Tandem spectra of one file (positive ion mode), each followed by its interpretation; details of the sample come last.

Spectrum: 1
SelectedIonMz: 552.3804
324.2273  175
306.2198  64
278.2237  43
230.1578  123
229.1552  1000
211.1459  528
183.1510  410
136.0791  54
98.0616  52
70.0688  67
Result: C28H50N5O6+; most likely C28H49N5O6 as [M+H]+. No structure assigned. Class: Carboxylic acids and derivatives. RT 179 s.
Candidates for C28H49N5O6 [M+H]+, with the chance of each: 16% CCC(C)C(N)C(=O)N1CCCC1C(=O)NC(C(=O)N1CCCC1C(=O)NC(C(=O)O)C(C)CC)C(C)CC (in silico); 5% CC(C)CC(N)C(=O)N1CCCC1C(=O)NC(CC(C)C)C(=O)N1CCCC1C(=O)NC(CC(C)C)C(=O)O; 79% none of these
Peak assignments: 306.2198 C17H28N3O2+; 278.2237 C16H28N3O+; 229.1552 C11H21N2O3+; 183.1510 C10H19N2O+; 98.0616 C5H8NO+

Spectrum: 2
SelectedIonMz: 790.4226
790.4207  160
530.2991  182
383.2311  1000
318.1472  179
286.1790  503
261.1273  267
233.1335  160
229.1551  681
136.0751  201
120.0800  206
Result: C41H56N7O9+; most likely C41H55N7O9 as [M+H]+. No structure assigned. This scan alone may not settle the call. RT 183 s.
Candidates for C41H55N7O9 [M+H]+, with the chance of each: 44% CCC(C)C(NC(=O)C1CCCN1C(=O)CNC(=O)C1CCCN1C(=O)C(Cc1ccccc1)NC(=O)C1CCCN1C(=O)C(N)Cc1ccc(O)cc1)C(=O)O; 56% none of these
Peak assignments: 790.4207 C41H56N7O9+ precursor; 261.1273 C19H17O+; 229.1551 C11H21N2O3+; 136.0751 C8H10NO+; 120.0800 C8H10N+

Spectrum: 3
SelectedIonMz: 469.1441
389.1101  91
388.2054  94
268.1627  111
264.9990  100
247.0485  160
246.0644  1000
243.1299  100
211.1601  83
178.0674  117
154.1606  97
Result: [2M+Na]+ of C13H9N3O, probably phenazine-1-carboxamide, NC(=O)c1cccc2nc3ccccc3nc12. Class: Diazanaphthalenes. This ion alone may not settle the call. RT 187 s.

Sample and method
Organism or sample type: Pseudomonas aeruginosa
Acquired on: microTOF LC
Preparation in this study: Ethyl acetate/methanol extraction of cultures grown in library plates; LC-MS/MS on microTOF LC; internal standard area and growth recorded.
Extract: ethyl acetate/methanol
Strain: PA14
Genotype: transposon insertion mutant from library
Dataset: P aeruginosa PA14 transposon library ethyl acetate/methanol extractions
